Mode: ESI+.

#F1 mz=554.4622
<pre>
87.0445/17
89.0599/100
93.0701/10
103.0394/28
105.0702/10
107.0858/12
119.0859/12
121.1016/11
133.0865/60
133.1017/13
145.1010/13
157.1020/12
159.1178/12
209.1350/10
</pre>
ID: Small ions: 145.1010 C11H13+, 107.0858 C8H11+, 105.0702 C8H9+, 93.0701 C7H9+, 89.0599 C4H9O2+. Formula: undetermined. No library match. Retention time: 953 s.

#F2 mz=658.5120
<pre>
87.0443/10 C4H7O2+
89.0599/100 C4H9O2+
117.0914/1
131.0708/2
133.0865/47 C6H13O3+
177.1132/6
</pre>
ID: Likely formula C33H68O11 ([M+NH4]+, ion C33H72NO11+). Class: Organooxygen compounds. Retention time: 881 s.
Chance of each structure for C33H68O11 [M+NH4]+: C13-Alcohol-10-ethoxylate, CCCCCCCCCCCCCOCCOCCOCCOCCOCCOCCOCCOCCOCCOCCO, p=0.12; CCCCCCCCCCCC(C)OCCOCCOCCOCCOCCOCCOCCOCCOCCOCCO, p=0.12; CC(C)CCCCCCCCCCOCCOCCOCCOCCOCCOCCOCCOCCOCCOCCO, p=0.05; other, p=0.71

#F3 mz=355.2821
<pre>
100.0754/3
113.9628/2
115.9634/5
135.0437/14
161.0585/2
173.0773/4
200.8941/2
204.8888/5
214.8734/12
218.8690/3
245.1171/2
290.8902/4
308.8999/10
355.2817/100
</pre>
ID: Ion formula probably C19H40NaO4+. This ion alone may not settle the call. Retention time: 862 s.

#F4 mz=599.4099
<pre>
119.0855/14 C9H11+
121.1011/15 C9H13+
137.0960/12 C9H13O+
145.1012/15 C11H13+
147.0804/25 C10H11O+
157.1011/18 C12H13+
163.1117/13 C11H15O+
165.0911/100 C10H13O2+
171.1169/13 C13H15+
183.1169/13 C14H15+
203.1431/42 C14H19O+
221.1540/94
247.1694/20 C16H23O2+
287.2012/17
</pre>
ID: Ion formula probably C40H55O4+. Retention time: 949 s.

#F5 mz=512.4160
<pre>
89.0593/100 C4H9O2+
90.0627/17
133.0856/45 C6H13O3+
134.0887/12
169.1990/3
177.1105/5
268.1671/45 C15H24O4+•
283.1735/4 C12H27O7+
</pre>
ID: [M+NH4]+ of C26H54O8; a weak lead is Dodecylheptaglycol, CCCCCCCCCCCCOCCOCCOCCOCCOCCOCCOCCO or something close to it. Class: Organooxygen compounds. Retention time: 919 s.
Chance of each structure for C26H54O8 [M+NH4]+: Dodecylheptaglycol, CCCCCCCCCCCCOCCOCCOCCOCCOCCOCCOCCO, p=0.33; other, p=0.67

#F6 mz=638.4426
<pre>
81.0696/43 C6H9+
83.0853/57 C6H11+
85.1011/18 C6H13+
93.0697/21 C7H9+
95.0854/48 C7H11+
97.1009/21 C7H13+
107.0853/20 C8H11+
109.1010/32 C8H13+
149.1323/100 C11H17+
167.1431/52 C11H19O+
228.1959/21 C13H26NO2+
241.1801/47 C14H25O3+
313.2733/27 C19H37O3+
497.4192/84 C30H57O5+
</pre>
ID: Tentatively the lipid PE 27:0;O (C32H64NO9P, [M+H]+). Retention time: 875 s.

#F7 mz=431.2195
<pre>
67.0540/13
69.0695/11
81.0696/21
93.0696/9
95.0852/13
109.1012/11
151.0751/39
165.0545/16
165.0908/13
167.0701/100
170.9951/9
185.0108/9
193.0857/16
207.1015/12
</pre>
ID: Small ions: 167.0701 C9H11O3+, 165.0908 C10H13O2+, 109.1012 C8H13+, 95.0852 C7H11+, 93.0696 C7H9+, 81.0696 C6H9+, 69.0695 C5H9+, 67.0540 C5H7+. Candidate ion formulas, none certain: C23H31N2O6+ (96% of fragment height); C26H32NaO4+ (92% of fragment height). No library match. Retention time: 922 s.

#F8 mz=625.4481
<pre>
79.0538/26 C6H7+
81.0695/22 C6H9+
91.0541/13 C7H7+
93.0695/29 C7H9+
95.0852/26 C7H11+
105.0696/20 C8H9+
107.0850/17 C8H11+
109.1010/15 C8H13+
119.0851/13 C9H11+
121.1008/16 C9H13+
145.1010/12 C11H13+
223.1328/29 C13H19O3+
273.1848/16 C18H25O2+
291.1955/100 C18H27O3+
</pre>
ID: Ion formula probably C39H61O6+. Retention time: 922 s.

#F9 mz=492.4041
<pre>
69.0698/16 C5H9+
81.0697/8 C6H9+
83.0854/11 C6H11+
95.0854/9 C7H11+
97.1011/9 C7H13+
109.1011/6 C8H13+
151.0754/13 C9H11O2+
165.0548/7 C9H9O3+
167.0703/100 C9H11O3+
193.0860/9 C11H13O3+
205.0861/14 C12H13O3+
207.1017/14 C12H15O3+
219.1018/8 C13H15O3+
221.1175/6 C13H17O3+
</pre>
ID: Likely formula C30H50O4 ([M+NH4]+, ion C30H54NO4+). Class: Prenol lipids. Retention time: 932 s.

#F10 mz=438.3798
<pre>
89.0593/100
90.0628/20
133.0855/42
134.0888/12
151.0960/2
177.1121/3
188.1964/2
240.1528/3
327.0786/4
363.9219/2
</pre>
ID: Likely formula C23H48O6 ([M+NH4]+, ion C23H52NO6+). Class: Organooxygen compounds. Retention time: 916 s.
Chance of each structure for C23H48O6 [M+NH4]+: 2-[2-[2-[2-(2-tridecoxyethoxy)ethoxy]ethoxy]ethoxy]ethanol, CCCCCCCCCCCCCOCCOCCOCCOCCOCCO, p=0.10; CCCCCCCCCCCC(C)OCCOCCOCCOCCOCCO (in silico), p=0.07; other, p=0.83

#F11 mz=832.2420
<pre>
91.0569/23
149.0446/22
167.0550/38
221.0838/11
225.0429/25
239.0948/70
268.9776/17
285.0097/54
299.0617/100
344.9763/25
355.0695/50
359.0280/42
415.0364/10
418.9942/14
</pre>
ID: Reads as siloxane background ion. Retention time: 925 s.

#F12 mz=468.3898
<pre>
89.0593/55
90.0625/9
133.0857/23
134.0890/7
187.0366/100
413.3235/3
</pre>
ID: Ion formula probably C24H54NO7+. Much of the strong signal is not assigned to this ion. Retention time: 921 s.

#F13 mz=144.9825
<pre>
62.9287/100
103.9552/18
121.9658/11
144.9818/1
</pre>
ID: Reads as inorganic or metal-containing ion. Retention time: 911 s.

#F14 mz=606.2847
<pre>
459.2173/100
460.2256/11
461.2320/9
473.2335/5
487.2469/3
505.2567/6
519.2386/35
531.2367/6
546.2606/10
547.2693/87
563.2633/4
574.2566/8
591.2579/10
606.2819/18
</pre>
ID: Neutral losses: C2H4O2 to 546.2606, C6H10O4 to 460.2256. Candidate ion formulas, none certain: C38H40NO6+ (95% of fragment height); C30H44N3O8S+ (100% of fragment height). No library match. Retention time: 971 s.

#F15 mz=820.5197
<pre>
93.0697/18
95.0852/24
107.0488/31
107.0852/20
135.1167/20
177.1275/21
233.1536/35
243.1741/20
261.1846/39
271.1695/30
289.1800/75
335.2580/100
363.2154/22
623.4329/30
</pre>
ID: Small ions: 135.1167 C10H15+, 107.0852 C8H11+, 107.0488 C7H7O+, 95.0852 C7H11+, 93.0697 C7H9+. Formula: undetermined. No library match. Retention time: 909 s.

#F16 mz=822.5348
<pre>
91.0540/29 C7H7+
93.0696/36 C7H9+
95.0853/32 C7H11+
105.0697/26 C8H9+
107.0853/38 C8H11+
109.1009/46 C8H13+
121.1011/24 C9H13+
133.1010/90 C10H13+
135.1165/23 C10H15+
151.1114/50 C10H15O+
253.1434/100 C14H21O4+
273.1850/49 C18H25O2+
291.1960/34
335.2579/53 C21H35O3+
</pre>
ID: Ion formula probably C45H76NO12+. This scan alone may not settle the call. Retention time: 933 s.

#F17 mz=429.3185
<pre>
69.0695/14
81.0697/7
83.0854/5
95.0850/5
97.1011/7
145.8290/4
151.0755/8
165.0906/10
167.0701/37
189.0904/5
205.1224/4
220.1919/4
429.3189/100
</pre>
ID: Small ions: 167.0701 C9H11O3+, 151.0755 C9H11O2+, 97.1011 C7H13+, 95.0850 C7H11+, 83.0854 C6H11+, 81.0697 C6H9+, 69.0695 C5H9+. Candidate ion formulas, none certain: C22H46NaO6+ (88% of fragment height). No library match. Retention time: 958 s.

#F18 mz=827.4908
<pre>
97.0285/5 C5H5O2+
243.0849/11 C11H15O6+
331.1900/15 C20H27O4+
332.1911/17
333.2016/18 C18H30NaO4+
336.2620/6
519.2932/77
519.3726/6
520.2968/93
521.2997/100
549.2695/11 C29H41O10+
550.2710/31 C27H43NaO10+•
551.2794/95 C27H44NaO10+
667.4498/10 C39H64NaO7+
</pre>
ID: Likely formula C45H72O12 ([M+Na]+, ion C45H72NaO12+). This ion alone may not settle the call. Retention time: 921 s.

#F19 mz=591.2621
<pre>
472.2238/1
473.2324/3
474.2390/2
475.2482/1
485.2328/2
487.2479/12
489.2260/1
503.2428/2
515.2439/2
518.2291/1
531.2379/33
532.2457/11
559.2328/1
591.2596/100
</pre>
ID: Neutral losses: C2H4O2 to 531.2379. Candidate ion formulas, none certain: C22H43N2O16+ (90% of fragment height). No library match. Retention time: 908 s.

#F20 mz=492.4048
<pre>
69.0696/17 C5H9+
81.0696/8 C6H9+
83.0852/13 C6H11+
95.0853/10 C7H11+
97.1009/7 C7H13+
109.1011/7 C8H13+
151.0752/14 C9H11O2+
165.0910/8 C10H13O2+
167.0703/100 C9H11O3+
193.0868/8
205.0862/14 C12H13O3+
207.1018/17 C12H15O3+
219.1026/10
221.1176/10 C13H17O3+
</pre>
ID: Likely formula C30H50O4 ([M+NH4]+, ion C30H54NO4+). Class: Prenol lipids. Retention time: 957 s.

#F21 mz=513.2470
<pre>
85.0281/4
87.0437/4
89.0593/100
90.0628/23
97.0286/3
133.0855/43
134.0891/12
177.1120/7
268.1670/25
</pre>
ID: Small ions: 133.0855 C6H13O3+, 89.0593 C4H9O2+. Candidate ion formulas, none certain: C29H37O8+ (79% of fragment height). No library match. Retention time: 876 s.

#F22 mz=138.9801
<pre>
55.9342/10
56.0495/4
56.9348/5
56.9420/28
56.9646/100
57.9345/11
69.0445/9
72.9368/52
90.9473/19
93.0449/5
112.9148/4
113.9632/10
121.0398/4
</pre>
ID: Reads as inorganic or metal-containing ion. Retention time: 863 s.

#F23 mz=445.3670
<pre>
69.0696/13 C5H9+
81.0695/5 C6H9+
83.0852/8 C6H11+
95.0852/6 C7H11+
97.1009/4 C7H13+
137.0959/4
149.0960/8 C10H13O+
163.1118/11 C11H15O+
165.0910/100 C10H13O2+
175.1119/4 C12H15O+
177.0912/8 C11H13O2+
191.1067/8 C12H15O2+
203.1068/5 C13H15O2+
205.1225/9 C13H17O2+
</pre>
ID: Likely formula C29H48O3 ([M+H]+, ion C29H49O3+). Class: Prenol lipids. Retention time: 916 s.
Chance of each structure for C29H48O3 [M+H]+: Cc1c(C)c2c(c(C)c1O)CC(=O)C(C)(CCCC(C)CCCC(C)CCCC(C)C)O2, p=0.09; Cc1c(C)c2c(c(C)c1O)CCC(C)(CCCC(C)CCCC(C)CCCC1(C)CO1)O2 (in silico), p=0.07; Cc1c(C)c2c(c(C)c1O)CCC(C)(CCCC(C)CCCC(C)CCC1OC1(C)C)O2 (in silico), p=0.03; other, p=0.81

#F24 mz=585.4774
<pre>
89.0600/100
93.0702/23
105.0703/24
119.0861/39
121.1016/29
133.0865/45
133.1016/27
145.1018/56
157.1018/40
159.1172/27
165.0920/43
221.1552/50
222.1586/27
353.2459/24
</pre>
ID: Ion formula probably C30H66NO9+. What was isolated is the M+1 isotope of that ion. Retention time: 952 s.

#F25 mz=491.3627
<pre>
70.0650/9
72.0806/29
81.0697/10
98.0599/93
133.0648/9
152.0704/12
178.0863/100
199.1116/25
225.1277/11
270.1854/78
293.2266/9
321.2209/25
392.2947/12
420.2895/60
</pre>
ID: Small ions: 152.0704 C8H10NO2+, 98.0599 C5H8NO+, 81.0697 C6H9+, 72.0806 C4H10N+, 70.0650 C4H8N+. Candidate ion formulas, none certain: C32H47N2O2+ (100% of fragment height). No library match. Retention time: 918 s.

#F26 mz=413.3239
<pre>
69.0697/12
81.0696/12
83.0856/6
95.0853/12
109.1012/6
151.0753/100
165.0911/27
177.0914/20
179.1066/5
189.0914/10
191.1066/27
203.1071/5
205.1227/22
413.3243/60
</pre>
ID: The ion is C22H46NaO5+. This ion alone may not settle the call. Retention time: 948 s.

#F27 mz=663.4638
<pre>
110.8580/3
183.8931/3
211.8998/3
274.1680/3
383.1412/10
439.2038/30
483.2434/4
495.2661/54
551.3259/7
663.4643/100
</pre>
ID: Ion formula probably C33H68NaO11+. This ion alone may not settle the call. Retention time: 931 s.

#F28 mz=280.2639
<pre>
57.0697/12 C4H9+
67.0540/9 C5H7+
69.0695/35 C5H9+
72.0805/100 C4H10N+
81.0695/11 C6H9+
83.0851/15 C6H11+
93.0695/8 C7H9+
95.0852/8 C7H11+
97.1009/9 C7H13+
98.0597/24 C5H8NO+
109.1011/7 C8H13+
126.0908/8 C7H12NO+
220.0603/12
280.2636/75 precursor
</pre>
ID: Likely formula C18H33NO ([M+H]+, ion C18H34NO+). Class: Pyrrolidines. Retention time: 882 s.

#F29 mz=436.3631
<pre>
71.0857/15 C5H11+
73.0285/63 C3H5O2+
85.1015/6 C6H13+
87.0443/13 C4H7O2+
89.0599/100
90.9825/5
104.0383/5
133.0864/29
151.0972/5
177.1118/6
195.1238/17
223.2276/5
274.2913/5
299.1271/6
</pre>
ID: Likely formula C23H46O6 ([M+NH4]+, ion C23H50NO6+). Retention time: 958 s.
Chance of each structure for C23H46O6 [M+NH4]+: CCCCCCCCCCCCCCOCCOCCOCCOCCOC=O (in silico), p=0.21; other, p=0.79

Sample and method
Species: Piper arboreum
Preparation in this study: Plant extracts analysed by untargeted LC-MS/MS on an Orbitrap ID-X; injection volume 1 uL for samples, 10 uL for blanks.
Method: Orbitrap ID-X, LC-MS/MS
Study: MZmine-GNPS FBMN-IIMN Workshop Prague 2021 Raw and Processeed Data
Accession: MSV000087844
